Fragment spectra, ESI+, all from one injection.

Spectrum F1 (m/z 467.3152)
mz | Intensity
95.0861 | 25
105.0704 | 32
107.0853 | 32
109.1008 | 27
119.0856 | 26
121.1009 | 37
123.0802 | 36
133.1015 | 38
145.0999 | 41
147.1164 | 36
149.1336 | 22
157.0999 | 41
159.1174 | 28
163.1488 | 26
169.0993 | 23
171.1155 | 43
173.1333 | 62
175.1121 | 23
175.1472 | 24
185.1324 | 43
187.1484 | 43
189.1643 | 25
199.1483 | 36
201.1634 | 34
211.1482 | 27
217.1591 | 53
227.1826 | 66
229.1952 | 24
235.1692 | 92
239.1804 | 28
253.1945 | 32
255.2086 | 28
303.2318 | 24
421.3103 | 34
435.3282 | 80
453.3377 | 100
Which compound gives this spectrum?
Best ion formula, uncertain: C30H43O4+. Retention 7.6 min.
Fragment ions: m/z 421.3103 C29H41O2+ loss of CH2O2; m/z 303.2318 C20H31O2+; m/z 253.1945 C19H25+; m/z 235.1692 C15H23O2+; m/z 229.1952 C17H25+; m/z 217.1591 C15H21O+; m/z 211.1482 C16H19+; m/z 201.1634 C15H21+; m/z 199.1483 C15H19+; m/z 189.1643 C14H21+; m/z 187.1484 C14H19+; m/z 185.1324 C14H17+; m/z 175.1472 C13H19+; m/z 175.1121 C12H15O+; m/z 171.1155 C13H15+; m/z 159.1174 C12H15+; m/z 157.0999 C12H13+; m/z 147.1164 C11H15+; m/z 145.0999 C11H13+; m/z 133.1015 C10H13+; m/z 123.0802 C8H11O+; m/z 121.1009 C9H13+; m/z 119.0856 C9H11+; m/z 109.1008 C8H13+; m/z 107.0853 C8H11+; m/z 105.0704 C8H9+; m/z 95.0861 C7H11+

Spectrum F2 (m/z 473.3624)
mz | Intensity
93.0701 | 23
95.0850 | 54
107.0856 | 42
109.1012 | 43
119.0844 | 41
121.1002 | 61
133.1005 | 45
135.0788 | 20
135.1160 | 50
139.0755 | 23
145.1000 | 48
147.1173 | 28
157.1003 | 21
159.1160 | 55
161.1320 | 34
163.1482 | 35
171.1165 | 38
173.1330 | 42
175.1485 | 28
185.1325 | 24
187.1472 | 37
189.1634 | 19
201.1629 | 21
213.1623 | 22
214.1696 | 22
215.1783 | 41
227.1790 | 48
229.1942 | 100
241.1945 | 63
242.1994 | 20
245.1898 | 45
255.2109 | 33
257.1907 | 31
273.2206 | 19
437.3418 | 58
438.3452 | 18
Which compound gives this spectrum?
C30H49O4+; most likely C30H48O4 as [M+H]+. No structure assigned. Retention 7.7 min.
Fragment ions: m/z 437.3418 C30H45O2+ loss of 2 H2O; m/z 273.2206 C19H29O+; m/z 255.2109 C19H27+; m/z 245.1898 C17H25O+; m/z 241.1945 C18H25+; m/z 229.1942 C17H25+; m/z 227.1790 C17H23+; m/z 215.1783 C16H23+; m/z 201.1629 C15H21+; m/z 189.1634 C14H21+; m/z 187.1472 C14H19+; m/z 185.1325 C14H17+; m/z 175.1485 C13H19+; m/z 173.1330 C13H17+; m/z 171.1165 C13H15+; m/z 163.1482 C12H19+; m/z 161.1320 C12H17+; m/z 159.1160 C12H15+; m/z 157.1003 C12H13+; m/z 147.1173 C11H15+; m/z 145.1000 C11H13+; m/z 139.0755 C8H11O2+; m/z 135.1160 C10H15+; m/z 133.1005 C10H13+; m/z 121.1002 C9H13+; m/z 119.0844 C9H11+; m/z 109.1012 C8H13+; m/z 107.0856 C8H11+; m/z 95.0850 C7H11+; m/z 93.0701 C7H9+

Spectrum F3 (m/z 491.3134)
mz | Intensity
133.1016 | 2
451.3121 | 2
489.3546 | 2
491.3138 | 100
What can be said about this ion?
Best ion formula, uncertain: C30H44NaO4+. Retention 7.9 min.

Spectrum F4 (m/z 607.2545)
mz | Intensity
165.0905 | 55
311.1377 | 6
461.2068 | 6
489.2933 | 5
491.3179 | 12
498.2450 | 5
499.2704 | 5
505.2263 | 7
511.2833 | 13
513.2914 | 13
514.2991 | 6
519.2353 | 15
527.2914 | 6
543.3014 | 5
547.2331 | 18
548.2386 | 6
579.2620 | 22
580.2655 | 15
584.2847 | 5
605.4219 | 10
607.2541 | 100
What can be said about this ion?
Best ion formula, uncertain: C35H35N4O6+. The call may need more than this one scan. Retention 7.9 min.

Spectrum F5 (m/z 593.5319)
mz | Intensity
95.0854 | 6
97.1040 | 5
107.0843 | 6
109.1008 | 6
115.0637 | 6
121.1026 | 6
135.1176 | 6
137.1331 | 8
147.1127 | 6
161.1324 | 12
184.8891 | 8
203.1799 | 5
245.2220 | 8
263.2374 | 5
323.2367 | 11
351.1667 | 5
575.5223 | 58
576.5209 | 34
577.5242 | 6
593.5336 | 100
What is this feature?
Low-mass fragments fit 161.1324 C12H17+, 147.1127 C6H15N2O2+, 109.1008 C8H13+, 95.0854 C7H11+. Formula: undetermined. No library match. Retention 8.4 min.

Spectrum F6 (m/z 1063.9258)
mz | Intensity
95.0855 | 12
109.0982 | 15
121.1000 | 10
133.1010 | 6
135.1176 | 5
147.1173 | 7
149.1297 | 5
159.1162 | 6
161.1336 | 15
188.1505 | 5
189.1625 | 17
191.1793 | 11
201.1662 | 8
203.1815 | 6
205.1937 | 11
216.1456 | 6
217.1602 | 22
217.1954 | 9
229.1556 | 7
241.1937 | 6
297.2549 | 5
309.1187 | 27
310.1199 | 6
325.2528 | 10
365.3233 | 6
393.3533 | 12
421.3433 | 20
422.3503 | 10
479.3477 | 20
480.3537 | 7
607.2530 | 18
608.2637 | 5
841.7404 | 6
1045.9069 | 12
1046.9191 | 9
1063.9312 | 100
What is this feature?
Low-mass fragments fit 159.1162 C12H15+, 133.1010 C10H13+, 95.0855 C7H11+. Formula: undetermined. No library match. Retention 9.0 min.

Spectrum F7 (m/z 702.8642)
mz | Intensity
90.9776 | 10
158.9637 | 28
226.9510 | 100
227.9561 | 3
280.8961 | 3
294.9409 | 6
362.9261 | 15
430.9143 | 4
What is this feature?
Candidate ion formulas, none certain: C14H15BrCl2N2NaO20+, score 0.67. The first would be C14H15BrCl2N2O20 as [M+Na]+. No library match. Retention 12.2 min.

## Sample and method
Source: Acinonyx jubatus
Mass spectrometer: maXis
Method: C18 positive ESI maXis
Treatment: diet change to new meat diet
Material: feces
Time: Day 7
Health: healthy
Dataset: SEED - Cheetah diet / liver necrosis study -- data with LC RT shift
